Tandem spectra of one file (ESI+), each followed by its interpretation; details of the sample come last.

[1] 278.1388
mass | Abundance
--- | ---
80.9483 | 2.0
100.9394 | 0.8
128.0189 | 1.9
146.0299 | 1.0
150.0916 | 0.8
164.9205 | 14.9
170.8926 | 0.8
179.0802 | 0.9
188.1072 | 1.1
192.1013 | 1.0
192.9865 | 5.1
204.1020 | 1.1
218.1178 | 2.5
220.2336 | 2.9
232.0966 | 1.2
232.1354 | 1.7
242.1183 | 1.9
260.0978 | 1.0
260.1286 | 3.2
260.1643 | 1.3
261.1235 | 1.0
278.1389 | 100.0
Tentative composition C15H20NO4+. Retention time: 0.9 min.

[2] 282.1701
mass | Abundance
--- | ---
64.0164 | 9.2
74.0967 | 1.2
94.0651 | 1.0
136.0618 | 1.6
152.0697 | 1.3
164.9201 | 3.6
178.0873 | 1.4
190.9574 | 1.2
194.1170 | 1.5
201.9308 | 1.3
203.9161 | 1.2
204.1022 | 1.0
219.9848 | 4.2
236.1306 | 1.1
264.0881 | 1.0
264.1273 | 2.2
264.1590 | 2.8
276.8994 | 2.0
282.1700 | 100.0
Likely formula C15H23NO4 ([M+H]+, ion C15H24NO4+). Retention time: 0.9 min.

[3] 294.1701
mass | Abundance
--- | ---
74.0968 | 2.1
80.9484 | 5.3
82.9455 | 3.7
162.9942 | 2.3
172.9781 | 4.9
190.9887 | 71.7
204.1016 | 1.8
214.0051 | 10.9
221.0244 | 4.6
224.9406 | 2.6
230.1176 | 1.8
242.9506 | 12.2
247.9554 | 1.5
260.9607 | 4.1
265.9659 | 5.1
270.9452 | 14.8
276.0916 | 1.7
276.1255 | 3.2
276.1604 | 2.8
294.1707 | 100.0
Tentative composition C16H24NO4+. This spectrum alone may not be enough to confirm it. Retention time: 0.9 min.

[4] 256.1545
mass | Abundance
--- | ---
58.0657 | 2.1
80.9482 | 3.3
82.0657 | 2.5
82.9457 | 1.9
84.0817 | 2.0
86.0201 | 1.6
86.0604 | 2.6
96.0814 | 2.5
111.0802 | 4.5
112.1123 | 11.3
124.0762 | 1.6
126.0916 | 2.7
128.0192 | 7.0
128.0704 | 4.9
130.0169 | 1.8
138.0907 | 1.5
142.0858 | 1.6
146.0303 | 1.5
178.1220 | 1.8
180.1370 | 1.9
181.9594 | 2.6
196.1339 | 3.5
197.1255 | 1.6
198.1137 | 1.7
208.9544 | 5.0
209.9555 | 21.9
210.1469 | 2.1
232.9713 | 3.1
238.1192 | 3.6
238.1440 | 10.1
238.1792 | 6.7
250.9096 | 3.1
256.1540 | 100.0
Tentative composition C13H22NO4+. Retention time: 0.9 min.

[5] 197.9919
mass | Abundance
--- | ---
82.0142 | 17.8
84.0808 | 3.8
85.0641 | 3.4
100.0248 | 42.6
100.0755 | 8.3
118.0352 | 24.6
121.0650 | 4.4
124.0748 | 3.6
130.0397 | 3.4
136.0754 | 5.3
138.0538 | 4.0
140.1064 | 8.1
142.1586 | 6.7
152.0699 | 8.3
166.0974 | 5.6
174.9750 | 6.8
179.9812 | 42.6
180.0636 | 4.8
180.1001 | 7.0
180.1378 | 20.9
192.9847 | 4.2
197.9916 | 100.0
Losses from the precursor: H2O to 179.9812, SO3 to 118.0352. Retention time: 0.9 min.

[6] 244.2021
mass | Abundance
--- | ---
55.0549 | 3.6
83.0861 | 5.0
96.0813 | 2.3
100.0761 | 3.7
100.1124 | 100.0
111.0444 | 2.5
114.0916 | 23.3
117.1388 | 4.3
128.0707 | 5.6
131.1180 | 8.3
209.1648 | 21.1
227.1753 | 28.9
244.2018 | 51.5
Tentatively N'-(6-aminohexyl)hexanediamide, NCCCCCCNC(=O)CCCCC(N)=O (C12H25N3O2, [M+H]+). Estimated probability 0.52. Retention time: 0.9 min.
Chance of each structure for C12H25N3O2 [M+H]+: N'-(6-aminohexyl)hexanediamide, NCCCCCCNC(=O)CCCCC(N)=O: 52%; other: 48%

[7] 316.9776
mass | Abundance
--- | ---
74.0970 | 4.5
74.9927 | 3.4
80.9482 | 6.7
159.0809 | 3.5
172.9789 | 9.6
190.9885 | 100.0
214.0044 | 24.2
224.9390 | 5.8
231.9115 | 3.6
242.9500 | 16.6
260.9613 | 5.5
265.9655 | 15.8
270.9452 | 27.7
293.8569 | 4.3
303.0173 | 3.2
Reads as inorganic or metal-containing ion. Estimated probability 0.80. Retention time: 0.9 min.

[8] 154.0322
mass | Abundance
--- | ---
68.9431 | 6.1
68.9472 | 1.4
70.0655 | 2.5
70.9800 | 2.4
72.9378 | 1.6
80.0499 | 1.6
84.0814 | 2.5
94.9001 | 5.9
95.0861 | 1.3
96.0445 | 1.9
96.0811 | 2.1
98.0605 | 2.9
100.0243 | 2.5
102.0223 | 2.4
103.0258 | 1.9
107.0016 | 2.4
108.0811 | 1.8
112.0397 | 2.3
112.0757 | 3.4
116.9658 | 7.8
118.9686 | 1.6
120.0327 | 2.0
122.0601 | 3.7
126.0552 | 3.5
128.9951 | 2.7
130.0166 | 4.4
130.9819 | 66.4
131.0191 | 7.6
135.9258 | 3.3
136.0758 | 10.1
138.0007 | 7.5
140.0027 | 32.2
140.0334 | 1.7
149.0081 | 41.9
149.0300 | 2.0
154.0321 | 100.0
Small ions: 122.0601 C7H8NO+. Retention time: 0.9 min.

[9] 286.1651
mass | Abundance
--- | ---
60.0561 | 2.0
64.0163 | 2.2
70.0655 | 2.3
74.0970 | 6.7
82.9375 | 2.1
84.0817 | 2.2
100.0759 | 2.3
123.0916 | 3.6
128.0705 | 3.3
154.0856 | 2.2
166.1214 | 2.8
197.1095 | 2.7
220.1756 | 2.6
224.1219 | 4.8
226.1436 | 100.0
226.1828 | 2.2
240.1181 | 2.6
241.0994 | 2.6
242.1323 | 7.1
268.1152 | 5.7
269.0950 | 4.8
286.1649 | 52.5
Tentative composition C14H24NO5+. This scan alone may not settle the call. Estimated probability 0.79. Retention time: 0.9 min.

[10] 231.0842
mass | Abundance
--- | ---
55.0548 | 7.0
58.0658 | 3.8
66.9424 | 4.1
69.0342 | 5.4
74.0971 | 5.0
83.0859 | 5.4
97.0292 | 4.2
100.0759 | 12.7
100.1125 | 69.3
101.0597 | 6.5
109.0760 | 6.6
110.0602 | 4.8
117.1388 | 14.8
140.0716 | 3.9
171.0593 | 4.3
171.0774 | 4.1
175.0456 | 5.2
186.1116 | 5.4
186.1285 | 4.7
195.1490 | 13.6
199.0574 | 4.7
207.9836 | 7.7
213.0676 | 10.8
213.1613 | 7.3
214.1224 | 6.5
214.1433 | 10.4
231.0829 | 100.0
Small ions: 109.0760 C6H9N2+, 100.0759 C5H10NO+, 55.0548 C4H7+. Retention time: 0.9 min.

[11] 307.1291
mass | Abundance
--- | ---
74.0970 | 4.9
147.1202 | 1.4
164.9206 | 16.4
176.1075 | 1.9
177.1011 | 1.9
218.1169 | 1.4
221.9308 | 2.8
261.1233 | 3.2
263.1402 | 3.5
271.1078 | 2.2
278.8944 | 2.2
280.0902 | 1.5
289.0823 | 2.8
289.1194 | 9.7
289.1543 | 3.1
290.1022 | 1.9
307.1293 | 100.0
Tentative composition C15H19N2O5+. Retention time: 0.9 min.

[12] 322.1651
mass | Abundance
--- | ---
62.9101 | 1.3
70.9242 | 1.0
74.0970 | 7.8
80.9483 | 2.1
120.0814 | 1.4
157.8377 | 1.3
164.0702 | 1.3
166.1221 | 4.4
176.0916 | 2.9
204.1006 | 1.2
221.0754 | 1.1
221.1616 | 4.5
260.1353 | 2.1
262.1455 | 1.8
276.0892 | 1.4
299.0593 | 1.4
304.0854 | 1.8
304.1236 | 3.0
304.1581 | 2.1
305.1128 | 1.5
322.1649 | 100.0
Tentative composition C17H24NO5+. This scan alone may not settle the call. Retention time: 0.9 min.

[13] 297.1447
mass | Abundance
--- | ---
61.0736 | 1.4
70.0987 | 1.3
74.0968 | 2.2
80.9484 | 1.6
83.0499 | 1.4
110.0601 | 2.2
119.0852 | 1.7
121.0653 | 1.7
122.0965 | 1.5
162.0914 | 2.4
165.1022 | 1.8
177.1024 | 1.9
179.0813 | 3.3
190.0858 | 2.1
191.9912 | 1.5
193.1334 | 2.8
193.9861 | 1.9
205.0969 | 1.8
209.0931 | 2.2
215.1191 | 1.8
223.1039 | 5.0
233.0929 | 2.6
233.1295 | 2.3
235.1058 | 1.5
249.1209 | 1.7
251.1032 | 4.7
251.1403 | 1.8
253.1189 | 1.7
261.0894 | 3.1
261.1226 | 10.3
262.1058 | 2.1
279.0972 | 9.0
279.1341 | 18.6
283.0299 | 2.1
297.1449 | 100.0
Tentative composition C14H21N2O5+. Estimated probability 0.57. Retention time: 0.9 min.

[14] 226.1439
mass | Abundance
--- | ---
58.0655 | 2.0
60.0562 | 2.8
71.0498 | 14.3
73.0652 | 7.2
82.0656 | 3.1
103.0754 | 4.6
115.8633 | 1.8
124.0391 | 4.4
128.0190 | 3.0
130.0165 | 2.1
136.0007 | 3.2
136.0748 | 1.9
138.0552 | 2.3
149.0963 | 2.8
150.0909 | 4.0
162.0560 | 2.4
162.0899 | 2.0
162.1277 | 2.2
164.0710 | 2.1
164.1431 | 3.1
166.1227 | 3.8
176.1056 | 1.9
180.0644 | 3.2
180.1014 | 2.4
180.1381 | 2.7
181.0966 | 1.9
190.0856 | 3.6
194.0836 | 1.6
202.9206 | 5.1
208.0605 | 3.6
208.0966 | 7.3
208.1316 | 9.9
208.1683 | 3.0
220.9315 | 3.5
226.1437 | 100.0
Likely formula C12H19NO3 ([M+H]+, ion C12H20NO3+). Estimated probability 0.75. Retention time: 0.9 min.

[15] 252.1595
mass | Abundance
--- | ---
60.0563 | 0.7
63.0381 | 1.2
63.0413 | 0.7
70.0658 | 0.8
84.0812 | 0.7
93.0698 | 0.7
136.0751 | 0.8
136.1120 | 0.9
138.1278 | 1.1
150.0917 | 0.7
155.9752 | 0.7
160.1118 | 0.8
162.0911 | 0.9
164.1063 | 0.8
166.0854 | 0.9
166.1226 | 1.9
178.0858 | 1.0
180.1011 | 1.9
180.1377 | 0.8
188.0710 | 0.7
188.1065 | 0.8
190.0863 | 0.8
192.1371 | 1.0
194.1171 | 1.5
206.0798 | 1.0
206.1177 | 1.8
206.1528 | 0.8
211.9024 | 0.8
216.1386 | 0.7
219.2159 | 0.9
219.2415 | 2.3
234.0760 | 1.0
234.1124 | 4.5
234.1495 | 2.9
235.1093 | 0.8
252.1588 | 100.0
Tentative composition C14H22NO3+. Estimated probability 0.81. Retention time: 0.9 min.

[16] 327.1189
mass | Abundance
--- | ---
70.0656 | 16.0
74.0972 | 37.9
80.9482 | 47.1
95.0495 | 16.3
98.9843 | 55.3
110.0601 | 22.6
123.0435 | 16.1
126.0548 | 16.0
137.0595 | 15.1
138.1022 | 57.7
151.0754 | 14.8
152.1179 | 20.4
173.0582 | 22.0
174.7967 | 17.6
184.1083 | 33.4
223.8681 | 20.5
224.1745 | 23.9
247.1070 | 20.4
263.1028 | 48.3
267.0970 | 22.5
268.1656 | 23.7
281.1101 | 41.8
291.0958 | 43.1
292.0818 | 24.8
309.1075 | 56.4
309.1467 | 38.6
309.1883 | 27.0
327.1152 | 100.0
Tentative composition C14H19N2O7+. This scan alone may not settle the call. Retention time: 0.9 min.

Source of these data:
Source given for the study: environmental samples
Mass spectrometer: Q Exactive
Material: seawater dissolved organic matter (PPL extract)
Method: LC-MS/MS positive mode, Q Exactive
Setting: shipboard incubation experiment
Dataset: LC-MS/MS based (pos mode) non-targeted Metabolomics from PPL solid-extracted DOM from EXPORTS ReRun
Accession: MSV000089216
